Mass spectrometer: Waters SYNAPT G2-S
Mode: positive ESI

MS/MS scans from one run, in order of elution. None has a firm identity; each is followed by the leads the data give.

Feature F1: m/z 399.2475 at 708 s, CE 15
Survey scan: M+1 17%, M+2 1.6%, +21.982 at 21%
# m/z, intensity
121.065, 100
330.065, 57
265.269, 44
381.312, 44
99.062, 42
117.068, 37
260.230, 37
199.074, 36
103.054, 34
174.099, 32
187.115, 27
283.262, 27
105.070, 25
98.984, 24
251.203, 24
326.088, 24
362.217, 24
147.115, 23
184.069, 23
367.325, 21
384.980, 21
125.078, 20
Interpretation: Best ion formula, uncertain: C18H40O7P+. A better scan would help confirm this.

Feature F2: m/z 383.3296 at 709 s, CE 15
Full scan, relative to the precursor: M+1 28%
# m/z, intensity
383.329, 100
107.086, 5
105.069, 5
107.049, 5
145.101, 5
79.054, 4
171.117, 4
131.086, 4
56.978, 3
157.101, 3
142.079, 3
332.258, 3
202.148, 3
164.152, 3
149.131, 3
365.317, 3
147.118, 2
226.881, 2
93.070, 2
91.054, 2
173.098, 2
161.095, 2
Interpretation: Best ion formula, uncertain: C27H43O+. (p = 0.85).
Candidates for C27H44O2 [M+H-H2O]+, with the chance of each: alfacalcidol, C=C1C(=CC=C2CCCC3(C)C2CCC3C(C)CCCC(C)C)CC(O)CC1O (0.30) | not listed (0.70)
Peak formulas, by exact mass: 383.329 = precursor | 365.317 = C27H41+ (loss of H2O) | 171.117 = C13H15+ | 161.095 = C11H13O+ | 157.101 = C12H13+ | 149.131 = C11H17+ | 147.118 = C11H15+ | 145.101 = C11H13+ | 131.086 = C10H11+ | 107.086 = C8H11+ | 107.049 = C7H7O+ | 105.069 = C8H9+ | 93.070 = C7H9+ | 91.054 = C7H7+ | 79.054 = C6H7+

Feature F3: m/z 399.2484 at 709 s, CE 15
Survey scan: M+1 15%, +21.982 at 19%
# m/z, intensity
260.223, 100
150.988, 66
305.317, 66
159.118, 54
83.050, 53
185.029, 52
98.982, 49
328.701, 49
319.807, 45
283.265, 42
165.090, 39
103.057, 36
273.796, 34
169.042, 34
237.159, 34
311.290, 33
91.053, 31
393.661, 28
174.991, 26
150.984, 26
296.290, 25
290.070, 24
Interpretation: Best ion formula, uncertain: C18H40O7P+. A better scan would help confirm this.

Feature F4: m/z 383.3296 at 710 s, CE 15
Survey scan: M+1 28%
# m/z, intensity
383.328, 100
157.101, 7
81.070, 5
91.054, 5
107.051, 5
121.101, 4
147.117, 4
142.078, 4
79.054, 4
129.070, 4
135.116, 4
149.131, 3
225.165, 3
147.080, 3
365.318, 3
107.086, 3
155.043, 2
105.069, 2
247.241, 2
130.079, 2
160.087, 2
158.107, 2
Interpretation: Best ion formula, uncertain: C27H43O+. (p = 0.59).
Peak formulas, by exact mass: 383.328 = precursor | 365.318 = C27H41+ (loss of H2O) | 247.241 = C18H31+ | 225.165 = C17H21+ | 157.101 = C12H13+ | 149.131 = C11H17+ | 147.117 = C11H15+ | 147.080 = C10H11O+ | 135.116 = C10H15+ | 129.070 = C10H9+ | 121.101 = C9H13+ | 107.086 = C8H11+ | 105.069 = C8H9+ | 91.054 = C7H7+ | 81.070 = C6H9+ | 79.054 = C6H7+

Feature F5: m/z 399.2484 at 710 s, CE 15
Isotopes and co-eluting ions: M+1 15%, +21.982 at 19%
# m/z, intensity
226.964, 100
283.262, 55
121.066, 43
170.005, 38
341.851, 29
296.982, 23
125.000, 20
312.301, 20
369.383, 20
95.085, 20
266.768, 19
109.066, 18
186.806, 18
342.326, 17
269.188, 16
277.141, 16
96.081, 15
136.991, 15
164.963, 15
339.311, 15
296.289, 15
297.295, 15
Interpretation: Best ion formula, uncertain: C18H40O7P+. A better scan would help confirm this. Much of the strong signal is not assigned to this ion.

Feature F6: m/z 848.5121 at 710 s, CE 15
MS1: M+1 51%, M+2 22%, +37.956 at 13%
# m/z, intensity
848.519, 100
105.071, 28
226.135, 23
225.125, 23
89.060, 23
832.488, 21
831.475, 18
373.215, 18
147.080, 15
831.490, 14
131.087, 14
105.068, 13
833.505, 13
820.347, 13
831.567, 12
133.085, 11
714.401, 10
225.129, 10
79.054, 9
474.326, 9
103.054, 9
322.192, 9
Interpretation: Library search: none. No confident formula. Precursor loses NH3 to 831.490. Small ions: 89.060 C4H9O2+.

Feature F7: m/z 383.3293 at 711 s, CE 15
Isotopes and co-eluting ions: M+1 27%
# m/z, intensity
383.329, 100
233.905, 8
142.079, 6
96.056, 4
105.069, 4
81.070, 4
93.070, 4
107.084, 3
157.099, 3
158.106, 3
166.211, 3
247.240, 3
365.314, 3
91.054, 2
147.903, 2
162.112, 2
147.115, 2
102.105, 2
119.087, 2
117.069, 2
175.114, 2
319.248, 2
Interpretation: Best ion formula, uncertain: C27H43O+. A better scan would help confirm this. (p = 0.83).
Candidates for C27H44O2 [M+H-H2O]+, with the chance of each: alfacalcidol, C=C1C(=CC=C2CCCC3(C)C2CCC3C(C)CCCC(C)C)CC(O)CC1O (0.22) | not listed (0.78)
Peak formulas, by exact mass: 383.329 = precursor | 247.240 = C18H31+ | 157.099 = C12H13+ | 147.115 = C11H15+ | 119.087 = C9H11+ | 117.069 = C9H9+ | 107.084 = C8H11+ | 105.069 = C8H9+ | 93.070 = C7H9+ | 91.054 = C7H7+ | 81.070 = C6H9+

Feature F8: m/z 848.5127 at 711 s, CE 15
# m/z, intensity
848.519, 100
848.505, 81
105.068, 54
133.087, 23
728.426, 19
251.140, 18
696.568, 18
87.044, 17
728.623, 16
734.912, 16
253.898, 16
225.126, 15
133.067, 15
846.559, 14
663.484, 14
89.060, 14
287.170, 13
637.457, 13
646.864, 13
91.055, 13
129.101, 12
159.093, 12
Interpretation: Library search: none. No confident formula. Small ions: 89.060 C4H9O2+, 87.044 C4H7O2+.

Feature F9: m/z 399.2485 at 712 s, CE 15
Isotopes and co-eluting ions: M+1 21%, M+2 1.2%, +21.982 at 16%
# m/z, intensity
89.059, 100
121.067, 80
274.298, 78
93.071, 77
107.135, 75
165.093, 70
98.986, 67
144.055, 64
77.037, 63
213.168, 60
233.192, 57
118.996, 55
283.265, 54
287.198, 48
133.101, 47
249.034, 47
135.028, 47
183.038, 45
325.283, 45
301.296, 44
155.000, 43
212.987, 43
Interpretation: Best ion formula, uncertain: C18H40O7P+. A better scan would help confirm this. Much of the strong signal is not assigned to this ion.

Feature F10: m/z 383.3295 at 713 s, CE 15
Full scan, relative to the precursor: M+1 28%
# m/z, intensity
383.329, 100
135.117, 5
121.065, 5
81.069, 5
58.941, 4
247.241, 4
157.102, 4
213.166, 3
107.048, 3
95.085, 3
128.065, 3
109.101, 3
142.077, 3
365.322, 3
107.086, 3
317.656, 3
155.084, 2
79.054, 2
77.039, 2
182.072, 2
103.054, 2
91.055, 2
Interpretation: Best ion formula, uncertain: C27H43O+. A better scan would help confirm this. (p = 0.83).
Candidates, with the chance of each: cholest-5-ene-3beta,7alpha,26-triol, CC(CO)CCCC(C)C1CCC2C3C(O)C=C4CC(O)CCC4(C)C3CCC12C as [M+H-2H2O]+ (0.06) | 7alpha,25-dihydroxycholesterol, CC(CCCC(C)(C)O)C1CCC2C3C(O)C=C4CC(O)CCC4(C)C3CCC12C as [M+H-2H2O]+ (0.06) | alfacalcidol, C=C1C(=CC=C2CCCC3(C)C2CCC3C(C)CCCC(C)C)CC(O)CC1O as [M+H-H2O]+ (0.04) | not listed (0.84)
Peak formulas, by exact mass: 383.329 = precursor | 365.322 = C27H41+ (loss of H2O) | 247.241 = C18H31+ | 157.102 = C12H13+ | 155.084 = C12H11+ | 135.117 = C10H15+ | 121.065 = C8H9O+ | 109.101 = C8H13+ | 107.086 = C8H11+ | 107.048 = C7H7O+ | 103.054 = C8H7+ | 95.085 = C7H11+ | 91.055 = C7H7+ | 81.069 = C6H9+ | 79.054 = C6H7+ | 77.039 = C6H5+

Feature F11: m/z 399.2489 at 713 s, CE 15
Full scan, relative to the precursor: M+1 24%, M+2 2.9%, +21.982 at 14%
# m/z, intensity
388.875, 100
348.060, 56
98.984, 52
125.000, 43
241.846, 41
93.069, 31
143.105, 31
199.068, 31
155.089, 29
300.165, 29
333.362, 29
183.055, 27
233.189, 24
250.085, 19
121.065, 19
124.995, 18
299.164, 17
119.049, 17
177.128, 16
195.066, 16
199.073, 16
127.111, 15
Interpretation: Best ion formula, uncertain: C18H40O7P+. A better scan would help confirm this.

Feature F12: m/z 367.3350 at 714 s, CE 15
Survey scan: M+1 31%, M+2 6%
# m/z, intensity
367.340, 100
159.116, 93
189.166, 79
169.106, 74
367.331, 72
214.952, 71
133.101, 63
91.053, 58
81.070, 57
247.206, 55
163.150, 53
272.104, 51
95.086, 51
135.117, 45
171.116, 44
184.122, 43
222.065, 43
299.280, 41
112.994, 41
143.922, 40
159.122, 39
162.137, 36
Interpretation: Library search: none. No confident formula. Small ions: 135.117 C10H15+.

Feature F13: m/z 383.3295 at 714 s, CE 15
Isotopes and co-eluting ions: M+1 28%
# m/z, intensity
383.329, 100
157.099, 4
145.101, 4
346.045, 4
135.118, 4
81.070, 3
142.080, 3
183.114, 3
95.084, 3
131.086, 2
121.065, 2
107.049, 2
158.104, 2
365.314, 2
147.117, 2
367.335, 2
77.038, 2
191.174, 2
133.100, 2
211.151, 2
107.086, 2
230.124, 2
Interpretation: Best ion formula, uncertain: C27H43O+. Class: Steroids and steroid derivatives. (p = 0.85).
Candidates, with the chance of each: cholest-5-ene-3beta,7alpha,26-triol, CC(CO)CCCC(C)C1CCC2C3C(O)C=C4CC(O)CCC4(C)C3CCC12C as [M+H-2H2O]+ (0.09) | 7alpha,25-dihydroxycholesterol, CC(CCCC(C)(C)O)C1CCC2C3C(O)C=C4CC(O)CCC4(C)C3CCC12C as [M+H-2H2O]+ (0.08) | alfacalcidol, C=C1C(=CC=C2CCCC3(C)C2CCC3C(C)CCCC(C)C)CC(O)CC1O as [M+H-H2O]+ (0.06) | Cholest-4,6-Dien-3-One, CC(C)CCCC(C)C1CCC2C3C=CC4=CC(=O)CCC4(C)C3CCC12C as [M+H]+ (0.03) | not listed (0.74)
Peak formulas, by exact mass: 383.329 = precursor | 365.314 = C27H41+ (loss of H2O) | 183.114 = C14H15+ | 157.099 = C12H13+ | 147.117 = C11H15+ | 145.101 = C11H13+ | 135.118 = C10H15+ | 133.100 = C10H13+ | 131.086 = C10H11+ | 121.065 = C8H9O+ | 107.086 = C8H11+ | 107.049 = C7H7O+ | 95.084 = C7H11+ | 81.070 = C6H9+ | 77.038 = C6H5+

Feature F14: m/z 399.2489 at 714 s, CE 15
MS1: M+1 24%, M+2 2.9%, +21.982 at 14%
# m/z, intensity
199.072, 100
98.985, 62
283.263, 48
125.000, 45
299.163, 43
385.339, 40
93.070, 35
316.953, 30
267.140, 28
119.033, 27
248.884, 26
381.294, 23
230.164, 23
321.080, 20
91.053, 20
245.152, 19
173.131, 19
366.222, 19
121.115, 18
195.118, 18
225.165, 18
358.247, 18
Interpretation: [M+H]+ of C18H39O7P; best candidate, uncertain: Tri(butoxyethyl)phosphate, CCCCOCCOP(=O)(OCCOCCCC)OCCOCCCC.

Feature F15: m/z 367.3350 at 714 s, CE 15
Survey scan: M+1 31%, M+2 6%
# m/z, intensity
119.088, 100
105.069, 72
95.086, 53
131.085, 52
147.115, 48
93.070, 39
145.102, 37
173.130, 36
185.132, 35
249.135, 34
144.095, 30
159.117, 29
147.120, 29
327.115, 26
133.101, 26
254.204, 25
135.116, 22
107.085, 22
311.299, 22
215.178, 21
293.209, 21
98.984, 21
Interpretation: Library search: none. No confident formula. Small ions: 95.086 C7H11+, 93.070 C7H9+.

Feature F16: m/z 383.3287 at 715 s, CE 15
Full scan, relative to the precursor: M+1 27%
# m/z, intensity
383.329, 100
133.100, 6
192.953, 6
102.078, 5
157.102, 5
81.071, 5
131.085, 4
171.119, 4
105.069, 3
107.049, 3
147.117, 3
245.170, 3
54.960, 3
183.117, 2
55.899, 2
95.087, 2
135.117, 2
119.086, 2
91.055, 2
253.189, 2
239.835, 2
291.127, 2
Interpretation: Best ion formula, uncertain: C27H43O+. A better scan would help confirm this. (p = 0.83).
Candidates, with the chance of each: cholest-5-ene-3beta,7alpha,26-triol, CC(CO)CCCC(C)C1CCC2C3C(O)C=C4CC(O)CCC4(C)C3CCC12C as [M+H-2H2O]+ (0.06) | 7alpha,25-dihydroxycholesterol, CC(CCCC(C)(C)O)C1CCC2C3C(O)C=C4CC(O)CCC4(C)C3CCC12C as [M+H-2H2O]+ (0.06) | alfacalcidol, C=C1C(=CC=C2CCCC3(C)C2CCC3C(C)CCCC(C)C)CC(O)CC1O as [M+H-H2O]+ (0.04) | not listed (0.84)
Peak formulas, by exact mass: 383.329 = precursor | 183.117 = C14H15+ | 157.102 = C12H13+ | 147.117 = C11H15+ | 135.117 = C10H15+ | 133.100 = C10H13+ | 131.085 = C10H11+ | 119.086 = C9H11+ | 107.049 = C7H7O+ | 105.069 = C8H9+ | 95.087 = C7H11+ | 91.055 = C7H7+ | 81.071 = C6H9+

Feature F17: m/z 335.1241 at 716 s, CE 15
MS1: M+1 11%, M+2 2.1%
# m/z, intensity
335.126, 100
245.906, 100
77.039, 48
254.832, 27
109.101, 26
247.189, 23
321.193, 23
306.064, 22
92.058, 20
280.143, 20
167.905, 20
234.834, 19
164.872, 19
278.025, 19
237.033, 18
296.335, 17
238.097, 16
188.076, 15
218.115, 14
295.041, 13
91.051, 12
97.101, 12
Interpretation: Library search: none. No confident formula. Small ions: 97.101 C7H13+.

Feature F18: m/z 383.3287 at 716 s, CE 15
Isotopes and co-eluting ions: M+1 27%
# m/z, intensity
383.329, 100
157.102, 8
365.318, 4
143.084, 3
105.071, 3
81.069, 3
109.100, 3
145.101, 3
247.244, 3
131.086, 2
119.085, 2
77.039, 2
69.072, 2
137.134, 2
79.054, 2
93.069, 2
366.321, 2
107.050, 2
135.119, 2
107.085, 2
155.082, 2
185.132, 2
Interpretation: Best ion formula, uncertain: C27H43O+. (p = 0.81).
Candidates, with the chance of each: CC(C)CCCC(C)C1CCC2C3=CC=C4CC(O)C=CC4(C)C3CCC21C as [M+H]+ (0.10) | cholest-5-ene-3beta,7alpha,26-triol, CC(CO)CCCC(C)C1CCC2C3C(O)C=C4CC(O)CCC4(C)C3CCC12C as [M+H-2H2O]+ (0.06) | not listed (0.84)
Peak formulas, by exact mass: 383.329 = precursor | 365.318 = C27H41+ (loss of H2O) | 247.244 = C18H31+ | 185.132 = C14H17+ | 157.102 = C12H13+ | 145.101 = C11H13+ | 143.084 = C11H11+ | 131.086 = C10H11+ | 119.085 = C9H11+ | 109.100 = C8H13+ | 107.085 = C8H11+ | 107.050 = C7H7O+ | 105.071 = C8H9+ | 93.069 = C7H9+ | 81.069 = C6H9+ | 79.054 = C6H7+ | 77.039 = C6H5+

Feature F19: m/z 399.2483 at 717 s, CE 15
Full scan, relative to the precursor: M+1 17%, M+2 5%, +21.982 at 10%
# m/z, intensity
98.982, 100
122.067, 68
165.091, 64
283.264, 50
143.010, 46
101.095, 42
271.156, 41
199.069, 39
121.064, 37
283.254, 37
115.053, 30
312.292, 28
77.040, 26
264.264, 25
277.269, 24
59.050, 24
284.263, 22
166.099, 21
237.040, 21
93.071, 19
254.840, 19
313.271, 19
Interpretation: [M+H]+ of C18H39O7P; best candidate, uncertain: Tri(butoxyethyl)phosphate, CCCCOCCOP(=O)(OCCOCCCC)OCCOCCCC.

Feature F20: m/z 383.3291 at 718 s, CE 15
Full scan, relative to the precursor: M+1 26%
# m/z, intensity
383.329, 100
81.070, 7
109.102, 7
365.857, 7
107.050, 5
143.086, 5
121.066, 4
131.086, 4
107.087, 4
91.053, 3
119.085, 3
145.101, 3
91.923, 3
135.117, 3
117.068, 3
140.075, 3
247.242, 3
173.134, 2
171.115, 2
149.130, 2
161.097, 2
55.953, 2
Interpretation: Best ion formula, uncertain: C27H43O+. (p = 0.79).
Peak formulas, by exact mass: 383.329 = precursor | 247.242 = C18H31+ | 173.134 = C13H17+ | 171.115 = C13H15+ | 161.097 = C11H13O+ | 149.130 = C11H17+ | 145.101 = C11H13+ | 143.086 = C11H11+ | 135.117 = C10H15+ | 131.086 = C10H11+ | 121.066 = C8H9O+ | 119.085 = C9H11+ | 117.068 = C9H9+ | 109.102 = C8H13+ | 107.087 = C8H11+ | 107.050 = C7H7O+ | 91.053 = C7H7+ | 81.070 = C6H9+

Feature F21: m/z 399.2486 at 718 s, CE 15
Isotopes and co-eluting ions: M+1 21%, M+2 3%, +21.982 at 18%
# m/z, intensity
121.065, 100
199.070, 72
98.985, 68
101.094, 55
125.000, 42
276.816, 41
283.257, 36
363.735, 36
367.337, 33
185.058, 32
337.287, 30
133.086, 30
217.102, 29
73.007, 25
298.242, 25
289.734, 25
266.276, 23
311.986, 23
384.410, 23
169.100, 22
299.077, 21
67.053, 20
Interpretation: [M+H]+ of C18H39O7P; best candidate, uncertain: Tri(butoxyethyl)phosphate, CCCCOCCOP(=O)(OCCOCCCC)OCCOCCCC.

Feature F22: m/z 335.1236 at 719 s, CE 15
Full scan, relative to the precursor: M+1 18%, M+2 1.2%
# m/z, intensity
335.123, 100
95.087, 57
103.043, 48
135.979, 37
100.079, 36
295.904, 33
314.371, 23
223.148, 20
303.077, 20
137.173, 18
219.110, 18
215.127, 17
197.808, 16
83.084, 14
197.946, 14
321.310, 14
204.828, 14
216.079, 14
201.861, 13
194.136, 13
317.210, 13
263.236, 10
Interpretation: Best ion formula, uncertain: C16H19N2O6+. The call may need more than this one scan.
